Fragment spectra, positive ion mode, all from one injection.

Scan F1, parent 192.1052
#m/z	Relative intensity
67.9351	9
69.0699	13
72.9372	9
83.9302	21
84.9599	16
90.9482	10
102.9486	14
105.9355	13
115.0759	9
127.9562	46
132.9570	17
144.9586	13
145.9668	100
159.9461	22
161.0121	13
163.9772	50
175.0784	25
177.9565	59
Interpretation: Ion formula probably C8H18NO2S+. This spectrum alone may not be enough to confirm it. Much of the strong signal is not assigned to this ion. The spectrum may be mixed. Elutes at 5.6 min. Energy setting: 32.

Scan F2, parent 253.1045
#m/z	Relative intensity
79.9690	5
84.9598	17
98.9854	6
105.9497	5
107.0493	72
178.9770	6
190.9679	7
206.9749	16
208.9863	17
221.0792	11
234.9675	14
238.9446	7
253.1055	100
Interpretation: Reads as inorganic or metal-containing ion. A better scan would help confirm this. Estimated probability 0.78. Elutes at 5.4 min. Energy setting: 32.

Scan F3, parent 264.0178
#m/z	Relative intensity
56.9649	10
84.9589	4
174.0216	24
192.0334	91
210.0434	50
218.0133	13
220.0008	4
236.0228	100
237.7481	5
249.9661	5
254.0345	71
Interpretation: Reads as calcium adduct ion (CaC10H10NO5+). Estimated probability 0.86. Elutes at 5.4 min. Energy setting: 32.

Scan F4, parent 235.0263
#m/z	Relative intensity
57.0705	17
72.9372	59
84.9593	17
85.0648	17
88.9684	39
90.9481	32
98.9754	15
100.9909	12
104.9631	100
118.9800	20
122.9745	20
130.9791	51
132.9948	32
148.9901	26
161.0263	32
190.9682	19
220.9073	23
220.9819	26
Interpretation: Reads as inorganic or metal-containing ion. Estimated probability 0.80. The spectrum may be mixed. Elutes at 5.6 min. Energy setting: 32.

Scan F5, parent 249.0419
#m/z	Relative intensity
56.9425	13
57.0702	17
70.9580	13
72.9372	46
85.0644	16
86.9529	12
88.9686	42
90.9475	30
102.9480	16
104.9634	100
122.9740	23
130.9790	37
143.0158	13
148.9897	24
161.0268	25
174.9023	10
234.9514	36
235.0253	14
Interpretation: Reads as inorganic or metal-containing ion. Estimated probability 0.80. Elutes at 5.6 min. Energy setting: 32.

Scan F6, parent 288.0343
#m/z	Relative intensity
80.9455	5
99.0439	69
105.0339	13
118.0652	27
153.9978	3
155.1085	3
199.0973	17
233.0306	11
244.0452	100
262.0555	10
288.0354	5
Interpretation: Neutral losses: CO2 to 244.0452. Small ions: 118.0652 C8H8N+, 99.0439 C5H7O2+. Tentative formulas, best first: C10H10NO9+ (68% of fragment height). Elutes at 5.4 min. Energy setting: 32.

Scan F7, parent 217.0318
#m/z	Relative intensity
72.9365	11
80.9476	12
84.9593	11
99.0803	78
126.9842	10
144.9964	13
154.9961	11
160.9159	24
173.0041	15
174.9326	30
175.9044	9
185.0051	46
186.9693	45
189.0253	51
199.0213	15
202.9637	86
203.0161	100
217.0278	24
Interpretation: Ion formula probably C6H10NaO7+. This spectrum alone may not be enough to confirm it. The spectrum may be mixed. Elutes at 5.4 min. Energy setting: 32.

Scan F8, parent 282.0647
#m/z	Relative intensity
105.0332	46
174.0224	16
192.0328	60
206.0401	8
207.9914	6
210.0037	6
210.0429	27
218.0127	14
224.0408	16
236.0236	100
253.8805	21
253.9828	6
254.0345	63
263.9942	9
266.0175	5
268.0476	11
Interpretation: Reads as calcium adduct ion (CaC12H15N2O2Na+). Estimated probability 0.50. Elutes at 5.4 min. Energy setting: 32.

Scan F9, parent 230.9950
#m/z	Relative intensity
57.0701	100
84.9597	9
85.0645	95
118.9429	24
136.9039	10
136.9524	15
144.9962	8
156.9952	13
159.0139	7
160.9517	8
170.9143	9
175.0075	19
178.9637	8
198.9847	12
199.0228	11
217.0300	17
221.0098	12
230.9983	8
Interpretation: Neutral losses: C2H2O3 to 156.9952. Elutes at 5.6 min. Energy setting: 32.

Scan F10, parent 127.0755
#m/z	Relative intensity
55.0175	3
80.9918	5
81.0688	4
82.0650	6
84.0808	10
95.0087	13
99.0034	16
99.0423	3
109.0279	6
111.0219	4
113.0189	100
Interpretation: Small ions: 82.0650 C5H8N+. The spectrum may be mixed. Elutes at 5.4 min. Energy setting: 32.

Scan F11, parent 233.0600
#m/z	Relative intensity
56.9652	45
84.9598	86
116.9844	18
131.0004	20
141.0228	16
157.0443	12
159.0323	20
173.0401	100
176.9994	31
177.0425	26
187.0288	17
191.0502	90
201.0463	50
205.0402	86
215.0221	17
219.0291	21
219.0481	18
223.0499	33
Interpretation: Neutral losses: C2H2O to 191.0502, C2H4O2 to 173.0401. The spectrum may be mixed. Elutes at 5.6 min. Energy setting: 32.

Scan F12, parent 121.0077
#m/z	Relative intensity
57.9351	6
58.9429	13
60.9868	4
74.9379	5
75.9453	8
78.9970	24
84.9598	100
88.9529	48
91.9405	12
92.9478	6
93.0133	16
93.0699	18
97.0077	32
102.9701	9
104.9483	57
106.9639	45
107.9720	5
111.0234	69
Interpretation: Reads as inorganic or metal-containing ion. Estimated probability 0.80. The spectrum may be mixed. Elutes at 5.6 min. Energy setting: 32.

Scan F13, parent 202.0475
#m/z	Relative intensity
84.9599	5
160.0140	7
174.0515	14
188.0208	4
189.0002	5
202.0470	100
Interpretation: Ion formula probably C9H9NNaO3+. A better scan would help confirm this. Elutes at 5.4 min. Energy setting: 32.

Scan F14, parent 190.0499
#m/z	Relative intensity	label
84.9595	4
143.9723	3
144.0449	8	C9H6NO+ loss of CH2O2
162.0551	90	C9H8NO2+ loss of CO
190.0501	100	C10H8NO3+ precursor
Interpretation: Likely formula C10H7NO3 ([M+H]+, ion C10H8NO3+). Estimated probability 0.82. Elutes at 5.5 min. Energy setting: 32.
Ranked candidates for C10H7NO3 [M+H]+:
  Kynurenic acid, O=C(O)c1cc(=O)c2ccccc2[nH]1, p=23%
  8-hydroxy-2-quinolinecarboxylic acid, O=C(O)c1ccc2cccc(O)c2n1, p=6%
  other, p=71%

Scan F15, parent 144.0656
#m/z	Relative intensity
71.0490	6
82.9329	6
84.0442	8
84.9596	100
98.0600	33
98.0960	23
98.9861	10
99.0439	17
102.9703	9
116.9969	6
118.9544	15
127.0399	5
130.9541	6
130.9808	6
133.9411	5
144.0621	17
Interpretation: Ion formula probably C6H10NO3+. This ion alone may not settle the call. The spectrum may be mixed. Elutes at 5.5 min. Energy setting: 32.

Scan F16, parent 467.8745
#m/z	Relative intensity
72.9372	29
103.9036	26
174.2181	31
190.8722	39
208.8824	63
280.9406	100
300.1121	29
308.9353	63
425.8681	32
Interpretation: Reads as inorganic or metal-containing ion. Estimated probability 0.80. Elutes at 5.5 min. Energy setting: 32.

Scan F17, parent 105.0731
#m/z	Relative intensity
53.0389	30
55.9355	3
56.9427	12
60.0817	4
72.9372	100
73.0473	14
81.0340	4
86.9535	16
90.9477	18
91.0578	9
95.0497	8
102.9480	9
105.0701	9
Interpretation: No annotation. The spectrum may be mixed. Elutes at 5.5 min. Energy setting: 32.

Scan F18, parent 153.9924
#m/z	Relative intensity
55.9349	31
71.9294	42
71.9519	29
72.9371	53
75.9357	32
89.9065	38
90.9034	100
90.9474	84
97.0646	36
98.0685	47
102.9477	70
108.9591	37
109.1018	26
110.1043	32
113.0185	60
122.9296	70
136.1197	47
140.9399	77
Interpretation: Reads as inorganic or metal-containing ion. Estimated probability 0.80. The spectrum may be mixed. Elutes at 5.5 min. Energy setting: 32.

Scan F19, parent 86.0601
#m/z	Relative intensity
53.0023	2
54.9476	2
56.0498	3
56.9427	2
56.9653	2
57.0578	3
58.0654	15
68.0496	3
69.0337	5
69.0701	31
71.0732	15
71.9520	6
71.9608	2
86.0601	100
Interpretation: Likely formula C4H7NO ([M+H]+, ion C4H8NO+). The spectrum may be mixed. Elutes at 5.6 min. Energy setting: 32.

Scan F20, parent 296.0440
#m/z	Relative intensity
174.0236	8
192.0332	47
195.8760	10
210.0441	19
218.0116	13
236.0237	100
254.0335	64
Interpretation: Neutral losses: C2H2O to 254.0335, C2H4O2 to 236.0237, C3H2O3 to 210.0441. Elutes at 5.4 min. Energy setting: 32.

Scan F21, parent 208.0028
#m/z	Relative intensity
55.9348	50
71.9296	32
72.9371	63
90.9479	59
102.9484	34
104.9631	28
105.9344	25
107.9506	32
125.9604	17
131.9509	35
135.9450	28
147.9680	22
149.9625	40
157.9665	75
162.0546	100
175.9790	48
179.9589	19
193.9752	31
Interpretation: Reads as inorganic or metal-containing ion. Estimated probability 0.80. Elutes at 5.5 min. Energy setting: 32.

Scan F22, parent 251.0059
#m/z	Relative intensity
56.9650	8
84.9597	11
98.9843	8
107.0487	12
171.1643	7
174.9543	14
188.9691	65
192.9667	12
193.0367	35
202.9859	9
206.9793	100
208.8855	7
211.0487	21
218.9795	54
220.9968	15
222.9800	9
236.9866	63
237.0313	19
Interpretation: Reads as inorganic or metal-containing ion. Estimated probability 0.80. Elutes at 5.4 min. Energy setting: 32.

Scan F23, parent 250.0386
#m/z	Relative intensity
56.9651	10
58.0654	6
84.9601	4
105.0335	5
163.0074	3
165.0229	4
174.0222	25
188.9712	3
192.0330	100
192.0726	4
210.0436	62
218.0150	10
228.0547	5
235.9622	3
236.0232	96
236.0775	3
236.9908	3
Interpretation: Reads as calcium adduct ion (CaC10H12NO4+). Estimated probability 0.83. Elutes at 5.4 min. Energy setting: 32.

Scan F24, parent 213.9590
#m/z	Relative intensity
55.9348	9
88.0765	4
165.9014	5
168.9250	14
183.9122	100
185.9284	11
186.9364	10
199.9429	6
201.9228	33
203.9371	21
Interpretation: Reads as inorganic or metal-containing ion. Estimated probability 0.80. Elutes at 5.4 min. Energy setting: 32.

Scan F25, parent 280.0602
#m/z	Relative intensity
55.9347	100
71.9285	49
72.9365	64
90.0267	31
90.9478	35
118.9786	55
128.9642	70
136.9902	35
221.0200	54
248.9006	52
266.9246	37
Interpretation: Reads as inorganic or metal-containing ion. Estimated probability 0.65. Elutes at 5.6 min. Energy setting: 32.

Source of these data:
Source: Homo sapiens
Mass spectrometer: Thermo Q Exactive HF-X Orbitrap
Run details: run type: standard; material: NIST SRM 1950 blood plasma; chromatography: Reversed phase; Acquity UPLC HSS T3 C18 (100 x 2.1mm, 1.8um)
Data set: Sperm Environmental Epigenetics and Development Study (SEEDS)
